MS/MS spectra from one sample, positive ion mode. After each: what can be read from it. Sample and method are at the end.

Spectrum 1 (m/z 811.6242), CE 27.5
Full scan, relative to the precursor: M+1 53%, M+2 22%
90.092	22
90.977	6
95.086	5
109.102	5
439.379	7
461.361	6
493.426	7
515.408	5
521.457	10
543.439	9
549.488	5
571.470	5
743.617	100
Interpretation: Ion formula C49H88KO6+; adduct and structure open. Another ion of the same compound would help confirm this. Observed at 1036 s.

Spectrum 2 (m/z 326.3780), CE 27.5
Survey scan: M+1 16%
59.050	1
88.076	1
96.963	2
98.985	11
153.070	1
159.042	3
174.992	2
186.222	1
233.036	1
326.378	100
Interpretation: Ion formula probably C22H48N+. Observed at 1038 s.

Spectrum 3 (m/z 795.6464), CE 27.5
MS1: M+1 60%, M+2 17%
57.071	3	C4H9+
67.055	5	C5H7+
69.071	3	C5H9+
71.086	3	C5H11+
81.071	8	C6H9+
83.086	4	C6H11+
85.102	2	C6H13+
95.086	9	C7H11+
97.102	3	C7H13+
109.102	5	C8H13+
121.102	3
123.117	4
135.117	3
137.133	2	C10H17+
155.143	3	C10H19O+
491.410	8
493.426	13
513.392	9	C31H54NaO4+
515.408	12	C31H56NaO4+
519.442	6
541.424	9	C33H58NaO4+
547.473	2
569.454	2
573.489	6
595.470	7	C37H64NaO4+
601.520	6
623.502	8	C39H68NaO4+
795.648	100	C49H88NaO6+ (precursor)
Interpretation: Ion C49H88NaO6+, likely [M+Na]+ of C49H88O6; structure open. Class: Glycerolipids. This scan alone may not settle the call. Observed at 1039 s.

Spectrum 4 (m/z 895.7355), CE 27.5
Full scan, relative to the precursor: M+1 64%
81.071	2	C6H9+
83.086	2	C6H11+
95.086	3	C7H11+
109.102	2	C8H13+
293.209	2	C16H30NaO3+
319.225	41	C18H32NaO3+
321.240	4	C18H34NaO3+
577.520	3
613.481	19	C37H66NaO5+
639.497	27	C39H68NaO5+
895.738	100	C55H100NaO7+ (precursor)
Interpretation: Ion formula probably C55H100NaO7+. Observed at 1039 s.

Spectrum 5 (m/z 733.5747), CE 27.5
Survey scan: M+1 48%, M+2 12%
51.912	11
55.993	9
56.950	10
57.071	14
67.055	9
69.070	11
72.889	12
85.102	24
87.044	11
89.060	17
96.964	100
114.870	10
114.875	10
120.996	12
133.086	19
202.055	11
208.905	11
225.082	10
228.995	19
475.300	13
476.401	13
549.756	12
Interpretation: Ion formula C43H82KO6+; adduct and structure open. Another ion of the same compound would help confirm this. Some main peaks are unassigned, so the spectrum may be mixed. Observed at 1042 s.

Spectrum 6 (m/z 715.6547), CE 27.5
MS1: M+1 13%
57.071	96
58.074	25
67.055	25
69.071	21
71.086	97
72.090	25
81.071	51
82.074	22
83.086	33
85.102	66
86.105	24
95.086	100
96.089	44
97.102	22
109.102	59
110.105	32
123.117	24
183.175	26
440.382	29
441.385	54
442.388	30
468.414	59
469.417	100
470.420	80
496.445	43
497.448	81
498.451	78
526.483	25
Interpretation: By mass alone: 109.102 C8H13+, 97.102 C7H13+, 95.086 C7H11+, 85.102 C6H13+, 83.086 C6H11+, 81.071 C6H9+, 71.086 C5H11+, 69.071 C5H9+, 67.055 C5H7+, 57.071 C4H9+. Observed at 1043 s.

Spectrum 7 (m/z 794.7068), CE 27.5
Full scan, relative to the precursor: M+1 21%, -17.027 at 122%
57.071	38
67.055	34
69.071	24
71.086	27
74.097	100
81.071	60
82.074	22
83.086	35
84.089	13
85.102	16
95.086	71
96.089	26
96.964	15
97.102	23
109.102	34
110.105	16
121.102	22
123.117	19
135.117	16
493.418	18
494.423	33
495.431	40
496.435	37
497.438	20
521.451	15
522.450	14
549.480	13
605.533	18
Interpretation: By mass alone: 109.102 C8H13+, 97.102 C7H13+, 95.086 C7H11+, 85.102 C6H13+, 83.086 C6H11+, 81.071 C6H9+, 74.097 C4H12N+, 71.086 C5H11+, 69.071 C5H9+, 67.055 C5H7+, 57.071 C4H9+. Observed at 1043 s.

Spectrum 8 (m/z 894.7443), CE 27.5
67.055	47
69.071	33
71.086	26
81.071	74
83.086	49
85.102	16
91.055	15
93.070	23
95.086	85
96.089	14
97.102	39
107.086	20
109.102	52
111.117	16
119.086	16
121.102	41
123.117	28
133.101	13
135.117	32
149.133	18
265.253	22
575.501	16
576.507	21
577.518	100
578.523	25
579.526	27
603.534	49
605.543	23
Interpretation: Ion formula probably C57H98NO6+. What was isolated is the M+2 isotope of that ion. The spectrum may be mixed. Observed at 1043 s.

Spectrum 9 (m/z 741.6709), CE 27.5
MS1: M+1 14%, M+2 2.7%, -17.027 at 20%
57.071	91	C4H9+
67.055	38	C5H7+
69.071	39	C5H9+
71.086	70	C5H11+
72.090	23
81.071	67	C6H9+
82.074	24
83.086	56	C6H11+
85.102	50	C6H13+
95.086	100	C7H11+
96.089	43
97.102	36	C7H13+
109.102	60	C8H13+
110.105	31
121.102	26
123.117	28
441.385	34
466.398	43
467.401	68
468.405	52	C28H54NO4+
469.417	26
495.433	33
496.438	35	C30H58NO4+
497.448	28
523.464	42
524.467	43
551.496	27
552.498	30
Interpretation: Ion formula probably C44H89N2O6+. Another ion of the same compound would help confirm this. Observed at 1044 s.

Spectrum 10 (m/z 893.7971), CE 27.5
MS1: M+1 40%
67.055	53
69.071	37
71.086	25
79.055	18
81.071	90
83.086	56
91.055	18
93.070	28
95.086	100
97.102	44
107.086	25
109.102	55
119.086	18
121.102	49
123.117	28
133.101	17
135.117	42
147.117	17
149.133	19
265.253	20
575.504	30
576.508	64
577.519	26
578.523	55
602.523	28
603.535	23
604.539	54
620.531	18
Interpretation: By mass alone: 149.133 C11H17+, 147.117 C11H15+, 133.101 C10H13+, 119.086 C9H11+, 109.102 C8H13+, 107.086 C8H11+, 97.102 C7H13+, 95.086 C7H11+, 93.070 C7H9+, 91.055 C7H7+, 83.086 C6H11+, 81.071 C6H9+, 79.055 C6H7+, 71.086 C5H11+, 69.071 C5H9+, 67.055 C5H7+. Often a marker: 91.055 (benzyl or tropylium); isomers are possible. Observed at 1044 s.

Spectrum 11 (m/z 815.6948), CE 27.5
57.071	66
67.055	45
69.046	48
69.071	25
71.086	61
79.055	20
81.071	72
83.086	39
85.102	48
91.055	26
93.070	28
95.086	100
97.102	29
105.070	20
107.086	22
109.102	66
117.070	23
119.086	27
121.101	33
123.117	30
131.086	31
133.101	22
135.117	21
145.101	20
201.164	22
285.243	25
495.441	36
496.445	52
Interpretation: Ion formula probably C51H92NO6+. Observed at 1045 s.

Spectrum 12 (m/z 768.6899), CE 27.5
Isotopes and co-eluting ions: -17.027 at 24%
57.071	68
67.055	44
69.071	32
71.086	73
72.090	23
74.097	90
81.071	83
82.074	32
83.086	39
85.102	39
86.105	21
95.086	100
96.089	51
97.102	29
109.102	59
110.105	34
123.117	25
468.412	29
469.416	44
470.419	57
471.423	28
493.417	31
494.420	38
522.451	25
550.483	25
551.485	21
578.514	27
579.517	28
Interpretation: By mass alone: 109.102 C8H13+, 97.102 C7H13+, 95.086 C7H11+, 85.102 C6H13+, 83.086 C6H11+, 81.071 C6H9+, 74.097 C4H12N+, 71.086 C5H11+, 69.071 C5H9+, 67.055 C5H7+, 57.071 C4H9+. Observed at 1047 s.

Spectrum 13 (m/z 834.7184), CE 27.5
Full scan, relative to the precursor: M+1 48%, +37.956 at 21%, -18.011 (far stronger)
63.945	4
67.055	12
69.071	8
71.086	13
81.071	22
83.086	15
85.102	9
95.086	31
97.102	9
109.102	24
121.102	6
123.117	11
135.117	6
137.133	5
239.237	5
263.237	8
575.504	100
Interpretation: By mass alone: 109.102 C8H13+, 97.102 C7H13+, 95.086 C7H11+, 85.102 C6H13+, 83.086 C6H11+, 81.071 C6H9+, 71.086 C5H11+, 69.071 C5H9+, 67.055 C5H7+. Observed at 1048 s.

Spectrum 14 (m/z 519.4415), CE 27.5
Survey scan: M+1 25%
55.055	10	C4H7+
57.071	58	C4H9+
67.055	57	C5H7+
69.071	26	C5H9+
71.086	35	C5H11+
79.055	9	C6H7+
81.071	81	C6H9+
83.086	45	C6H11+
85.102	28	C6H13+
93.070	15	C7H9+
95.086	100	C7H11+
97.102	24	C7H13+
107.086	15	C8H11+
109.102	66	C8H13+
119.086	5	C9H11+
121.101	26
123.117	25
133.101	8	C10H13+
135.117	16
137.133	8	C10H17+
147.117	6	C11H15+
149.133	8	C11H17+
161.133	6	C12H17+
163.148	10	C12H19+
183.175	14	C12H23O+
201.185	5	C12H25O2+
263.237	8	C18H31O+
519.442	36	C33H59O4+ (precursor)
Interpretation: Ion formula probably C33H59O4+. This scan alone may not settle the call. Observed at 1048 s.

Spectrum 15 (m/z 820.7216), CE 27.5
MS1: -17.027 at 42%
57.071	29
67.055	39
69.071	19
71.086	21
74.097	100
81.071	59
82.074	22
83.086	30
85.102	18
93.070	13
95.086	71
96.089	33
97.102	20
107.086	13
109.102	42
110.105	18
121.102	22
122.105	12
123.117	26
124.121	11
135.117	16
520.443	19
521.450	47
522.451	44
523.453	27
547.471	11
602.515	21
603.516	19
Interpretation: By mass alone: 109.102 C8H13+, 107.086 C8H11+, 97.102 C7H13+, 95.086 C7H11+, 93.070 C7H9+, 85.102 C6H13+, 83.086 C6H11+, 81.071 C6H9+, 74.097 C4H12N+, 71.086 C5H11+, 69.071 C5H9+, 67.055 C5H7+. Observed at 1051 s.

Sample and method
Organism or sample type: Homo sapiens
Mass spectrometer: Thermo Q Exactive Orbitrap
Clinical group: healthy
Extract: hexane phase (neutral lipids)
Material: adipose tissue
Sample: sample source: Abdominal WAT; chromatography: Reversed phase; Thermo Accucore C18 (150 x 2.1mm,2.6um); extraction phase: HEX
Project: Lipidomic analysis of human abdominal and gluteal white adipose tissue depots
